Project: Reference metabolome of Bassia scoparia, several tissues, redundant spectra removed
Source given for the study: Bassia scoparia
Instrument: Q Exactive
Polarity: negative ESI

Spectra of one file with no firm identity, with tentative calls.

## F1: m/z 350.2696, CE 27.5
88.040 (100, C3H6NO2-), 350.270 (43, C21H36NO3- precursor)
Assignment: Probably FA 18:2 amide of alanine, C21H37NO3, as [M-H]-.

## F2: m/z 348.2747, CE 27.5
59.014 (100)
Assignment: Ranked ion formulas (unconfirmed): C18H38NO5-, score 0.30. Small ions: 59.014 C2H3O2-.

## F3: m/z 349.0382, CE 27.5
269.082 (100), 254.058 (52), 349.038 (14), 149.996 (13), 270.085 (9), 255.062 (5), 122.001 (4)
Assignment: Ranked ion formulas (unconfirmed): C11H14ClN4O5S-, score 0.12. Neutral losses: SO3 to 269.082.

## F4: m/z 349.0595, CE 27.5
349.059 (100, C13H17O9S- precursor), 96.960 (87, HO4S-)
Assignment: Tentatively O=S(=O)(O)OC1C(CO)OC(OCc2ccccc2)C(O)C1O or a related isomer (C13H18O9S, [M-H]-).
Candidates for C13H18O9S [M-H]-, with the chance of each: 10% O=S(=O)(O)OC1C(CO)OC(OCc2ccccc2)C(O)C1O; 6% O=S(=O)(O)OCC1OC(OCc2ccccc2)C(O)C(O)C1O; 84% something else

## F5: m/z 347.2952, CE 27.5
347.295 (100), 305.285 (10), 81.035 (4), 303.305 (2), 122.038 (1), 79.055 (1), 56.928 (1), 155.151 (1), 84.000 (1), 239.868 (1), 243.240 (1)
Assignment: Likely formula C23H40O2 ([M-H]-, ion C23H39O2-).

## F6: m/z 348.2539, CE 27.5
88.040 (100, C3H6NO2-), 348.254 (41, C21H34NO3- precursor)
Assignment: Tentatively the lipid FA 18:3 amide of alanine (C21H35NO3, [M-H]-).

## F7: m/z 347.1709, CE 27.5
347.171 (100, C16H27O8- precursor), 96.960 (24), 59.014 (23, C2H3O2-), 71.014 (17, C3H3O2-), 79.957 (14), 101.024 (11, C4H5O3-), 185.118 (10, C10H17O3-), 116.017 (8), 89.024 (8, C3H5O3-), 85.029 (7, C4H5O2-), 113.024 (6, C5H5O3-), 167.108 (4, C10H15O2-), 73.029 (4, C3H5O2-), 83.014 (4, C4H3O2-), 95.952 (3), 121.029 (3, C7H5O2-), 119.035 (3, C4H7O4-), 74.007 (3), 178.018 (2), 57.034 (2, C3H5O-), 72.993 (2, C2HO3-), 95.014 (2, C5H3O2-), 241.002 (2), 80.965 (2), 87.009 (2, C3H3O3-), 256.997 (2), 99.009 (1, C4H3O3-), 135.045 (1, C8H7O2-), 61.988 (1), 55.019 (1, C3H3O-), 58.006 (1), 161.024 (1, C9H5O3-), 329.159 (1), 169.123 (1, C10H17O2-), 199.098 (1, C10H15O4-), 86.001 (1)
Assignment: Likely formula C16H28O8 ([M-H]-, ion C16H27O8-).

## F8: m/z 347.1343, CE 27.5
111.081 (100, C7H11O-), 173.082 (97, C8H13O4-), 347.134 (32, C15H23O9- precursor), 69.035 (20, C4H5O-), 141.019 (20, C6H5O4-), 97.029 (19, C5H5O2-), 83.050 (15, C5H7O-), 71.014 (9, C3H3O2-), 59.014 (8, C2H3O2-), 57.034 (6, C3H5O-), 96.960 (6), 79.957 (5), 72.993 (5, C2HO3-), 112.085 (4), 155.035 (4, C7H7O4-), 85.029 (4, C4H5O2-), 173.048 (4), 174.085 (4)
Assignment: Ion formula probably C15H23O9-.
